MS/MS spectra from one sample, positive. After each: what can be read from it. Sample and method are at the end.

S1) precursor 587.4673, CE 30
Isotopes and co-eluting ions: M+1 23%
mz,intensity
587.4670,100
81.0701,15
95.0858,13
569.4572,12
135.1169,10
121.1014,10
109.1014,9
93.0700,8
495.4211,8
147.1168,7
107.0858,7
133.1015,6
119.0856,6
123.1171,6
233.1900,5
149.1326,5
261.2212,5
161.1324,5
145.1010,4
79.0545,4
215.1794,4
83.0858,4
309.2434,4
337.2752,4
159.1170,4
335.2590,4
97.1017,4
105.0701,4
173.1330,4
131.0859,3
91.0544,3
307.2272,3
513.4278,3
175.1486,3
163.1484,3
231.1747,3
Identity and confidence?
Ion formula probably C37H63O5+. Class: Glycerolipids. (p = 0.88). Eluted at 4.2 min.
Peaks: 79.0545 C6H7+ | 81.0701 C6H9+ | 83.0858 C6H11+ | 91.0544 C7H7+ | 93.0700 C7H9+ | 95.0858 C7H11+ | 97.1017 C7H13+ | 105.0701 C8H9+ | 107.0858 C8H11+ | 109.1014 C8H13+ | 119.0856 C9H11+ | 123.1171 C9H15+ | 131.0859 C10H11+ | 133.1015 C10H13+ | 135.1169 C10H15+ | 145.1010 C11H13+ | 147.1168 C11H15+ | 149.1326 C11H17+ | 159.1170 C12H15+ | 161.1324 C12H17+ | 163.1484 C12H19+ | 173.1330 C13H17+ | 175.1486 C13H19+ | 215.1794 C16H23+ | 231.1747 C16H23O+ | 233.1900 C16H25O+ | 261.2212 C18H29O+ | 307.2272 C19H31O3+ | 309.2434 C19H33O3+ | 335.2590 C21H35O3+ | 337.2752 C21H37O3+ | 495.4211 C34H55O2+ (C3H8O3 lost) | 569.4572 C37H61O4+ (H2O lost) | 587.4670 C37H63O5+ (precursor)

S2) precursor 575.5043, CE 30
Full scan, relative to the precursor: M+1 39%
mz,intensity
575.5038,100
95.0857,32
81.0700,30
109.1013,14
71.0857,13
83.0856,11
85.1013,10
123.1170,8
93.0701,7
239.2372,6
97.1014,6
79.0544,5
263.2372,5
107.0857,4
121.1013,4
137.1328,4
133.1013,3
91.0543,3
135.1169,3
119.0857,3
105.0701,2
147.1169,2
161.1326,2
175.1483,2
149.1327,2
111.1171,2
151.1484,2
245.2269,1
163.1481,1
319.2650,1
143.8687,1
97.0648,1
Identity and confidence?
Ion formula probably C37H67O4+. The call may need more than this one scan. (p = 0.66). Eluted at 4.5 min.
Peaks: 71.0857 C5H11+ | 79.0544 C6H7+ | 81.0700 C6H9+ | 83.0856 C6H11+ | 85.1013 C6H13+ | 91.0543 C7H7+ | 93.0701 C7H9+ | 95.0857 C7H11+ | 97.1014 C7H13+ | 105.0701 C8H9+ | 107.0857 C8H11+ | 109.1013 C8H13+ | 111.1171 C8H15+ | 119.0857 C9H11+ | 123.1170 C9H15+ | 133.1013 C10H13+ | 135.1169 C10H15+ | 137.1328 C10H17+ | 147.1169 C11H15+ | 149.1327 C11H17+ | 151.1484 C11H19+ | 161.1326 C12H17+ | 163.1481 C12H19+ | 175.1483 C13H19+ | 239.2372 C16H31O+ | 245.2269 C18H29+ | 263.2372 C18H31O+ | 575.5038 C37H67O4+ (precursor)

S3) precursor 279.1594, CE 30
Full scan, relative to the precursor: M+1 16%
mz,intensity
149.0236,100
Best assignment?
Tentatively Dibutyl phthalate, CCCCOC(=O)c1ccccc1C(=O)OCCCC or a related isomer (C16H22O4, [M+H]+). Class: Benzene and substituted derivatives. (p = 0.57). Eluted at 4.3 min.
Peaks: 149.0236 C8H5O3+ (C8H18O lost)
Candidates for C16H22O4 [M+H]+, with the chance of each: Dibutyl phthalate, CCCCOC(=O)c1ccccc1C(=O)OCCCC: 0.44 | Diisobutyl phthalate, CC(C)COC(=O)c1ccccc1C(=O)OCC(C)C: 0.06 | Octyl hydrogen phthalate, CCCCCCCCOC(=O)c1ccccc1C(=O)O: 0.05 | something else: 0.45

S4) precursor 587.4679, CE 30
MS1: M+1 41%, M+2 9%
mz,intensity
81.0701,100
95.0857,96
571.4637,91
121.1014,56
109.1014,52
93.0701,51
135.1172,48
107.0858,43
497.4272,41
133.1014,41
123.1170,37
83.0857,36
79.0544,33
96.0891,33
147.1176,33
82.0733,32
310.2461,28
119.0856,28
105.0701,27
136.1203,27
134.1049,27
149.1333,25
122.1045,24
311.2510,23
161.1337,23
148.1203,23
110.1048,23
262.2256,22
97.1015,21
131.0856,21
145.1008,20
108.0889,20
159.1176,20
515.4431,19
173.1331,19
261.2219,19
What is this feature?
Ion formula probably C37H63O5+. Eluted at 4.2 min.
Peaks: 79.0544 C6H7+ | 81.0701 C6H9+ | 83.0857 C6H11+ | 93.0701 C7H9+ | 95.0857 C7H11+ | 97.1015 C7H13+ | 105.0701 C8H9+ | 107.0858 C8H11+ | 109.1014 C8H13+ | 119.0856 C9H11+ | 123.1170 C9H15+ | 131.0856 C10H11+ | 133.1014 C10H13+ | 135.1172 C10H15+ | 145.1008 C11H13+ | 147.1176 C11H15+ | 149.1333 C11H17+ | 159.1176 C12H15+ | 161.1337 C12H17+ | 173.1331 C13H17+ | 261.2219 C18H29O+

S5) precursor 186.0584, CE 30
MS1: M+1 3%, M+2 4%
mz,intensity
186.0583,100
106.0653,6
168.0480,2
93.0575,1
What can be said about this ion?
Ion formula probably C8H12NO2S+. The call may need more than this one scan. (p = 0.78). Eluted at 4.4 min.
Peaks: 93.0575 C6H7N+• | 106.0653 C7H8N+ (CH4O2S lost) | 168.0480 C8H10NOS+ (H2O lost) | 186.0583 C8H12NO2S+ (precursor)

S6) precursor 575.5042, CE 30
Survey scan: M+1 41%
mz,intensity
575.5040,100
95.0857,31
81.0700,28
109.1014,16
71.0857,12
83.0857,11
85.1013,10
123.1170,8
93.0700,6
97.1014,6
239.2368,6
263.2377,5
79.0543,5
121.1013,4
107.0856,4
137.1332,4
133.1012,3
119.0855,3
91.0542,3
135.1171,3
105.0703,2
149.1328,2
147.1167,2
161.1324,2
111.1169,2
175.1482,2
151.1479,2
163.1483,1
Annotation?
Ion formula probably C37H67O4+. The call may need more than this one scan. (p = 0.67). Eluted at 4.4 min.
Peaks: 71.0857 C5H11+ | 79.0543 C6H7+ | 81.0700 C6H9+ | 83.0857 C6H11+ | 85.1013 C6H13+ | 91.0542 C7H7+ | 93.0700 C7H9+ | 95.0857 C7H11+ | 97.1014 C7H13+ | 105.0703 C8H9+ | 107.0856 C8H11+ | 109.1014 C8H13+ | 111.1169 C8H15+ | 119.0855 C9H11+ | 123.1170 C9H15+ | 133.1012 C10H13+ | 135.1171 C10H15+ | 137.1332 C10H17+ | 147.1167 C11H15+ | 149.1328 C11H17+ | 151.1479 C11H19+ | 161.1324 C12H17+ | 163.1483 C12H19+ | 175.1482 C13H19+ | 239.2368 C16H31O+ | 263.2377 C18H31O+ | 575.5040 C37H67O4+ (precursor)

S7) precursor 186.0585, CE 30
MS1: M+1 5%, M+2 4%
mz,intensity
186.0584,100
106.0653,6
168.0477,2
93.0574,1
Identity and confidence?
Ion formula probably C8H12NO2S+. The call may need more than this one scan. (p = 0.82). Eluted at 4.2 min.
Peaks: 93.0574 C6H7N+• | 106.0653 C7H8N+ (CH4O2S lost) | 168.0477 C8H10NOS+ (H2O lost) | 186.0584 C8H12NO2S+ (precursor)

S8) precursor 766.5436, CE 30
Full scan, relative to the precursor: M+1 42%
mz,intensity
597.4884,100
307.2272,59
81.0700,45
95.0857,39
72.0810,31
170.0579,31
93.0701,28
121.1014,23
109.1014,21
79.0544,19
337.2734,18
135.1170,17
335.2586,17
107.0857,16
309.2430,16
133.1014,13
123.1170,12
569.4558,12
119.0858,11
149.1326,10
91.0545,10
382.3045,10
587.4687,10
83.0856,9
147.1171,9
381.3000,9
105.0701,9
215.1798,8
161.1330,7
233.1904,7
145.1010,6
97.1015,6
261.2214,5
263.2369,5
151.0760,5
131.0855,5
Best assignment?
Small ions: 161.1330 C12H17+, 151.0760 C9H11O2+, 149.1326 C11H17+, 147.1171 C11H15+, 145.1010 C11H13+, 135.1170 C10H15+, 133.1014 C10H13+, 131.0855 C10H11+, 123.1170 C9H15+, 119.0858 C9H11+, 109.1014 C8H13+, 107.0857 C8H11+, 105.0701 C8H9+, 97.1015 C7H13+, 95.0857 C7H11+, 93.0701 C7H9+, 91.0545 C7H7+, 83.0856 C6H11+, 81.0700 C6H9+, 79.0544 C6H7+, 72.0810 C4H10N+. Eluted at 4.4 min.

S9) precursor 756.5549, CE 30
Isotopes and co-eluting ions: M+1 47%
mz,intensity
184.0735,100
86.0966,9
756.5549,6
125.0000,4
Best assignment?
C42H79NO8P+; most likely C42H78NO8P as [M+H]+. No structure assigned. Class: Glycerophospholipids. (p = 0.93). Eluted at 4.4 min.
Peaks: 86.0966 C5H12N+ | 125.0000 C2H6O4P+ | 184.0735 C5H15NO4P+ | 756.5549 C42H79NO8P+ (precursor)

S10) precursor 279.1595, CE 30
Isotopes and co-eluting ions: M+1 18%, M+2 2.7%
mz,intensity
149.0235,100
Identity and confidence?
Tentatively Dibutyl phthalate, CCCCOC(=O)c1ccccc1C(=O)OCCCC or a related isomer (C16H22O4, [M+H]+). Class: Benzene and substituted derivatives. (p = 0.57). Eluted at 4.4 min.
Peaks: 149.0235 C8H5O3+ (C8H18O lost)
Candidates for C16H22O4 [M+H]+, with the chance of each: Dibutyl phthalate, CCCCOC(=O)c1ccccc1C(=O)OCCCC: 0.44 | Diisobutyl phthalate, CC(C)COC(=O)c1ccccc1C(=O)OCC(C)C: 0.07 | Octyl hydrogen phthalate, CCCCCCCCOC(=O)c1ccccc1C(=O)O: 0.05 | MEHP, CCCCC(CC)COC(=O)c1ccccc1C(=O)O: 0.04 | something else: 0.40

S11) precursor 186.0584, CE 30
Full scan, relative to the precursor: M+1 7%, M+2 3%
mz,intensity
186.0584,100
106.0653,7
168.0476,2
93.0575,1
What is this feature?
Ion formula probably C8H12NO2S+. The call may need more than this one scan. (p = 0.74). Eluted at 4.4 min.
Peaks: 93.0575 C6H7N+• | 106.0653 C7H8N+ (CH4O2S lost) | 168.0476 C8H10NOS+ (H2O lost) | 186.0584 C8H12NO2S+ (precursor)

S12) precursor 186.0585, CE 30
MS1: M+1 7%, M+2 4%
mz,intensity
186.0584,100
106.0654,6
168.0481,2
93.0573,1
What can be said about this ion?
Ion formula probably C8H12NO2S+. The call may need more than this one scan. (p = 0.82). Eluted at 4.2 min.
Peaks: 93.0573 C6H7N+• | 106.0654 C7H8N+ (CH4O2S lost) | 168.0481 C8H10NOS+ (H2O lost) | 186.0584 C8H12NO2S+ (precursor)

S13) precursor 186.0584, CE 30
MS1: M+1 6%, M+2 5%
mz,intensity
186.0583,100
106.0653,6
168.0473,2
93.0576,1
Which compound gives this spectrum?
Ion formula probably C8H12NO2S+. The call may need more than this one scan. (p = 0.73). Eluted at 4.5 min.
Peaks: 93.0576 C6H7N+• | 106.0653 C7H8N+ (CH4O2S lost) | 168.0473 C8H10NOS+ (H2O lost) | 186.0583 C8H12NO2S+ (precursor)

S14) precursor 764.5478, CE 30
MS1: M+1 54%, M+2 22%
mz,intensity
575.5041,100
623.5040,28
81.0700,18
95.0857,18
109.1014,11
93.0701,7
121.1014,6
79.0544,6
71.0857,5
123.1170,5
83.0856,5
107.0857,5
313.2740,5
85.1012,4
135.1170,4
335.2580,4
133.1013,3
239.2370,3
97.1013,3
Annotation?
Ion formula probably C40H79NO10P+. Class: Glycerophospholipids. (p = 0.77). Eluted at 4.5 min.
Peaks: 71.0857 C5H11+ | 79.0544 C6H7+ | 81.0700 C6H9+ | 83.0856 C6H11+ | 85.1012 C6H13+ | 93.0701 C7H9+ | 95.0857 C7H11+ | 107.0857 C8H11+ | 109.1014 C8H13+ | 123.1170 C9H15+ | 135.1170 C10H15+ | 313.2740 C19H37O3+ | 575.5041 C37H67O4+ (C3H12NO6P lost) | 623.5040 C37H70NO4P+•

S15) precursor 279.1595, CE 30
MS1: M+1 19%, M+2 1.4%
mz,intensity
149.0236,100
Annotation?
Tentatively Dibutyl phthalate, CCCCOC(=O)c1ccccc1C(=O)OCCCC or a related isomer (C16H22O4, [M+H]+). Class: Benzene and substituted derivatives. (p = 0.62). Eluted at 4.4 min.
Peaks: 149.0236 C8H5O3+ (C8H18O lost)
Candidates for C16H22O4 [M+H]+, with the chance of each: Dibutyl phthalate, CCCCOC(=O)c1ccccc1C(=O)OCCCC: 0.44 | Diisobutyl phthalate, CC(C)COC(=O)c1ccccc1C(=O)OCC(C)C: 0.07 | Octyl hydrogen phthalate, CCCCCCCCOC(=O)c1ccccc1C(=O)O: 0.05 | MEHP, CCCCC(CC)COC(=O)c1ccccc1C(=O)O: 0.04 | something else: 0.40

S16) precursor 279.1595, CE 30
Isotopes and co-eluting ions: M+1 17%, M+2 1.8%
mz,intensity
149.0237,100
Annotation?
Tentatively Dibutyl phthalate, CCCCOC(=O)c1ccccc1C(=O)OCCCC or a related isomer (C16H22O4, [M+H]+). Class: Benzene and substituted derivatives. (p = 0.62). Eluted at 4.2 min.
Peaks: 149.0237 C8H5O3+ (C8H18O lost)
Candidates for C16H22O4 [M+H]+, with the chance of each: Dibutyl phthalate, CCCCOC(=O)c1ccccc1C(=O)OCCCC: 0.44 | Diisobutyl phthalate, CC(C)COC(=O)c1ccccc1C(=O)OCC(C)C: 0.06 | Octyl hydrogen phthalate, CCCCCCCCOC(=O)c1ccccc1C(=O)O: 0.05 | MEHP, CCCCC(CC)COC(=O)c1ccccc1C(=O)O: 0.03 | something else: 0.42

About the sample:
Sample origin: Arabidopsis thaliana
Mass spectrometer: Thermo Q Exactive HF hybrid Orbitrap
Sample: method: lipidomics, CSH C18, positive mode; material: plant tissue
Data set: Arabidopsis Nit1 knockout metabolomics
